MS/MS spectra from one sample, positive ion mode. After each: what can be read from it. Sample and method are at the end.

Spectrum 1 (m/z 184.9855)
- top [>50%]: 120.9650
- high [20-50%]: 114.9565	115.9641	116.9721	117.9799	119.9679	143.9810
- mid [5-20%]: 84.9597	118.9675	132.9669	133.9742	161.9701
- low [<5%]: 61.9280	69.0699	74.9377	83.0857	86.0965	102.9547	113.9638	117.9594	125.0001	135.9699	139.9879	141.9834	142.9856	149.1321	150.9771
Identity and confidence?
Likely inorganic or metal-containing ion. Confidence 0.80. RT 458 s.

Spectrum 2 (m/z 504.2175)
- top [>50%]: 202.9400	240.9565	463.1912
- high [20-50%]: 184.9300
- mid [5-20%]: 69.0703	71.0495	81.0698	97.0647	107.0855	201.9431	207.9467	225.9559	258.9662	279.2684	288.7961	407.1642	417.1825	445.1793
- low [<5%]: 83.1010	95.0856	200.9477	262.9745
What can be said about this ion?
Low-mass fragments fit 107.0855 C8H11+, 81.0698 C6H9+, 71.0495 C4H7O+, 69.0703 C5H9+. No confident formula. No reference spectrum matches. RT 459 s.

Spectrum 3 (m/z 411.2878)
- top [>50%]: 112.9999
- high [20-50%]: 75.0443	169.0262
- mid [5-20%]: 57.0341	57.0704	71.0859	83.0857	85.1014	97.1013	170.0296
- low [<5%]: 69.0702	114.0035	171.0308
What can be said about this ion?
[M+H]+ of C20H43O6P; a weak lead is mlpa(O-16:0), CCCCCCCCCCCCCCCCOCC(O)COP(=O)(O)OC or something close to it. Confidence 0.62. RT 456 s.
Ranked candidates for C20H43O6P [M+H]+: mlpa(O-16:0), CCCCCCCCCCCCCCCCOCC(O)COP(=O)(O)OC 0.62; not listed 0.38
Peak formulas, by exact mass: 57.0341 C3H5O+; 57.0704 C4H9+; 69.0702 C5H9+; 71.0859 C5H11+; 75.0443 C3H7O2+; 83.0857 C6H11+; 85.1014 C6H13+; 97.1013 C7H13+; 112.9999 CH6O4P+; 169.0262 C4H10O5P+

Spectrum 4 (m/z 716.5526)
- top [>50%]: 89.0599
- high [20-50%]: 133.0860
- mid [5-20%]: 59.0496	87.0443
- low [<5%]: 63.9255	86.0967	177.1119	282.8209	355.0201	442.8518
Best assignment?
Likely formula C36H74O12 ([M+NH4]+, ion C36H78NO12+). Confidence 0.74. RT 457 s.
Ranked candidates for C36H74O12 [M+NH4]+: CCCCCCCCCCCCCCOCCOCCOCCOCCOCCOCCOCCOCCOCCOCCOCCO 0.46; not listed 0.54
Peak formulas, by exact mass: 59.0496 C3H7O+; 87.0443 C4H7O2+; 89.0599 C4H9O2+; 133.0860 C6H13O3+; 177.1119 C8H17O4+

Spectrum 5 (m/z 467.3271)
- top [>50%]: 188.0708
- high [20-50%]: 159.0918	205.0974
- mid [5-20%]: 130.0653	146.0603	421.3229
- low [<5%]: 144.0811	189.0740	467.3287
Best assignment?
A weak lead: FA 18:2 amide of tryptophan, C29H42N2O3, [M+H]+. Confidence 0.70. RT 456 s.
Peak formulas, by exact mass: 130.0653 C9H8N+; 146.0603 C9H8NO+; 159.0918 C10H11N2+; 188.0708 C11H10NO2+; 205.0974 C11H13N2O2+; 421.3229 C28H41N2O+ (loss of CH2O2); 467.3287 precursor

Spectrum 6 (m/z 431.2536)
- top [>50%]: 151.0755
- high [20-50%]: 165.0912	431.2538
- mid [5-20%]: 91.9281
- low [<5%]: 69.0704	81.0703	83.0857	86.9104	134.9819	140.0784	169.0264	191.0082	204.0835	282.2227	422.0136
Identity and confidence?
Best ion formula, uncertain: C24H35N2O5+. A better scan would help confirm this. Confidence 0.88. RT 455 s.
Peak formulas, by exact mass: 151.0755 C9H11O2+; 165.0912 C10H13O2+; 431.2538 precursor

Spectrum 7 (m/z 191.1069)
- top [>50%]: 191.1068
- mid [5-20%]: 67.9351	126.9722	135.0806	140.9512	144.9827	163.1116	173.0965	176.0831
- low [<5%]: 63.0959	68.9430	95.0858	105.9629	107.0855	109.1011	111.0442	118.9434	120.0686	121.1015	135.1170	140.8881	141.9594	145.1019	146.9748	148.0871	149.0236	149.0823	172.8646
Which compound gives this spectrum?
The ion is C12H15O2+. RT 457 s.

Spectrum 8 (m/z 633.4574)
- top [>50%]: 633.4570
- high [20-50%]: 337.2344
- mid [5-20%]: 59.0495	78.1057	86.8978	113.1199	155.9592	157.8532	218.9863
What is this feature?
Best ion formula, uncertain: C32H66NaO10+. Another ion of the same compound would help confirm this. RT 460 s.

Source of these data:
Source: Mus musculus
MS platform: Q Exactive
This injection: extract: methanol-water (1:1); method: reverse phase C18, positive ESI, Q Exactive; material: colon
Data set: ABX 3D Mouse Plates 1-16
Keywords: 3DMouse
Repository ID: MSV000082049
